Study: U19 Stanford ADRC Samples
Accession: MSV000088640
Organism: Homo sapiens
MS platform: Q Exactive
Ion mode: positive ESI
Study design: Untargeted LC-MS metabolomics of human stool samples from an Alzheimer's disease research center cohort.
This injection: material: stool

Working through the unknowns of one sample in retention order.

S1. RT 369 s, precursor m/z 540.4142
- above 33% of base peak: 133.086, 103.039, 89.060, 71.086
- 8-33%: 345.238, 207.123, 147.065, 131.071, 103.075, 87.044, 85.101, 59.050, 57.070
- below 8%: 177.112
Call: Low-mass fragments fit 147.065 C6H11O4+, 133.086 C6H13O3+, 131.071 C6H11O3+, 103.075 C5H11O2+, 103.039 C4H7O3+, 89.060 C4H9O2+, 87.044 C4H7O2+, 85.101 C6H13+, 71.086 C5H11+, 59.050 C3H7O+, 57.070 C4H9+.

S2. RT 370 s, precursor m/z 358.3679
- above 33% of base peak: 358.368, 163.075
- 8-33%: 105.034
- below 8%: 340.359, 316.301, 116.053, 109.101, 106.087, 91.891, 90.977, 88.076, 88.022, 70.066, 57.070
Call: The ion is C22H48NO2+.

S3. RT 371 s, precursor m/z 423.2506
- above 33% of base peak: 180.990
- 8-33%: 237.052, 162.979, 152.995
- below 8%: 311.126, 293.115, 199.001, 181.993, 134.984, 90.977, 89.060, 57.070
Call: [M+H]+ of C20H39O7P, probably dibutyl 2-dibutoxyphosphorylbutanedioate, CCCCOC(=O)CC(C(=O)OCCCC)P(=O)(OCCCC)OCCCC.
Peak formulas, by exact mass: 152.995 C3H6O5P+ | 162.979 C4H4O5P+ | 180.990 C4H6O6P+ | 237.052 C8H14O6P+ | 311.126 C12H24O7P+
Structure candidates for C20H39O7P [M+H]+, most likely first: dibutyl 2-dibutoxyphosphorylbutanedioate, CCCCOC(=O)CC(C(=O)OCCCC)P(=O)(OCCCC)OCCCC, p=75% | not listed, p=25%

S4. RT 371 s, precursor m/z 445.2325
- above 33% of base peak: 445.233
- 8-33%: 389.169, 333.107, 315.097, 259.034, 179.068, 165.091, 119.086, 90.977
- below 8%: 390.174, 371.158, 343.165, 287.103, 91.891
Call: Tentatively dibutyl 2-dibutoxyphosphorylbutanedioate, CCCCOC(=O)CC(C(=O)OCCCC)P(=O)(OCCCC)OCCCC (C20H39O7P, [M+Na]+). Class: Organic phosphonic acids and derivatives.
Peak formulas, by exact mass: 119.086 C9H11+ | 165.091 C10H13O2+ | 179.068 C8H12NaO3+ | 259.034 C8H13NaO6P+ | 287.103 C11H21NaO5P+ | 315.097 C12H21NaO6P+ | 333.107 C12H23NaO7P+ | 343.165 C15H29NaO5P+ | 389.169 C16H31NaO7P+ (C4H8 lost) | 445.233 precursor
Structure candidates for C20H39O7P [M+Na]+, most likely first: dibutyl 2-dibutoxyphosphorylbutanedioate, CCCCOC(=O)CC(C(=O)OCCCC)P(=O)(OCCCC)OCCCC, p=50% | CC(C)COC(=O)CC(C(=O)OCC(C)C)P(=O)(OCC(C)C)OCC(C)C (in silico), p=6% | not listed, p=44%

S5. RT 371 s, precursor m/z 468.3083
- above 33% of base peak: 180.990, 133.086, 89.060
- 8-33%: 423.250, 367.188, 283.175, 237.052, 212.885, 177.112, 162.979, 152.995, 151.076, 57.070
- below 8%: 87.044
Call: Tentative composition C22H47NO7P+. A better scan would help confirm this.
Peak formulas, by exact mass: 57.070 C4H9+ | 87.044 C4H7O2+ | 89.060 C4H9O2+ | 133.086 C6H13O3+ | 151.076 C9H11O2+ | 152.995 C3H6O5P+ | 162.979 C4H4O5P+ | 177.112 C8H17O4+ | 180.990 C4H6O6P+ | 237.052 C8H14O6P+ | 367.188 C16H32O7P+ | 423.250 C20H40O7P+ (C2H7N lost)

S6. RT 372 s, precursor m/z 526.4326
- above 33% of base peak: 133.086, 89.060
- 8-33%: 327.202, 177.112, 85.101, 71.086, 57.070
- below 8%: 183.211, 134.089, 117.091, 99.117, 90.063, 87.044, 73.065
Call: [M+NH4]+ of C27H56O8; a weak lead is CCCCCCCCCCCCCOCCOCCOCCOCCOCCOCCOCCO or something close to it.
Peak formulas, by exact mass: 57.070 C4H9+ | 71.086 C5H11+ | 85.101 C6H13+ | 327.202 C14H31O8+
Structure candidates for C27H56O8 [M+NH4]+, most likely first: CCCCCCCCCCCCCOCCOCCOCCOCCOCCOCCOCCO, p=69% | CC(C)CCCCCCCCCCOCCOCCOCCOCCOCCOCCOCCO, p=4% | not listed, p=27%

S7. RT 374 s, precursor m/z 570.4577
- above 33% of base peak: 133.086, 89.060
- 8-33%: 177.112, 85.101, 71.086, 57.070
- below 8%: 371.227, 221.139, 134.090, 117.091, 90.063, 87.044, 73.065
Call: [M+NH4]+ of C29H60O9; a weak lead is CCCCCCCCCCCCCOCCOCCOCCOCCOCCOCCOCCOCCO or something close to it. Class: Organooxygen compounds.
Peak formulas, by exact mass: 57.070 C4H9+ | 71.086 C5H11+ | 85.101 C6H13+ | 87.044 C4H7O2+ | 89.060 C4H9O2+ | 133.086 C6H13O3+ | 177.112 C8H17O4+ | 371.227 C16H35O9+
Structure candidates for C29H60O9 [M+NH4]+, most likely first: CCCCCCCCCCCCCOCCOCCOCCOCCOCCOCCOCCOCCO, p=41% | CC(C)CCCCCCCCCCOCCOCCOCCOCCOCCOCCOCCOCCO, p=10% | not listed, p=49%

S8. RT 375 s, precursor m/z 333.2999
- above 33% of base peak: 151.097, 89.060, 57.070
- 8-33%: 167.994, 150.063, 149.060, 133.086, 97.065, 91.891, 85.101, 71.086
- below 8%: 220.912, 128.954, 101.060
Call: [M+H]+ of C19H40O4; a weak lead is 2-[2-(2-tridecoxyethoxy)ethoxy]ethanol, CCCCCCCCCCCCCOCCOCCOCCO or something close to it. Class: Organooxygen compounds.
Peak formulas, by exact mass: 57.070 C4H9+ | 71.086 C5H11+ | 85.101 C6H13+ | 97.065 C6H9O+ | 101.060 C5H9O2+ | 151.097 C6H15O4+
Structure candidates for C19H40O4 [M+H]+, most likely first: 2-[2-(2-tridecoxyethoxy)ethoxy]ethanol, CCCCCCCCCCCCCOCCOCCOCCO, p=61% | 2-[2-[2-(11-methyldodecoxy)ethoxy]ethoxy]ethanol, CC(C)CCCCCCCCCCOCCOCCOCCO, p=4% | not listed, p=35%
